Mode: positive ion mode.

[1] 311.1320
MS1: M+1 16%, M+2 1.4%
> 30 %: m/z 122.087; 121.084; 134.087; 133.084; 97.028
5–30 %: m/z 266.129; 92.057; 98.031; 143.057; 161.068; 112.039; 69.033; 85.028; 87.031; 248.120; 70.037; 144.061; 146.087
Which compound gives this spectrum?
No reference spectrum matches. Formula: undetermined. Fragments with one fitting formula: 112.039 C5H6NO2+, 97.028 C5H5O2+, 85.028 C4H5O2+, 69.033 C4H5O+. RT 440 s. CE 35.

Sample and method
Sample origin: Homo sapiens
MS platform: Thermo Orbitrap Fusion Lumos Tribrid
Material: CAR-T cells
Health: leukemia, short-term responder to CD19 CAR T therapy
Treatment: untreated control
Method: reversed-phase positive mode
This injection: outcome: Short term responders
Study: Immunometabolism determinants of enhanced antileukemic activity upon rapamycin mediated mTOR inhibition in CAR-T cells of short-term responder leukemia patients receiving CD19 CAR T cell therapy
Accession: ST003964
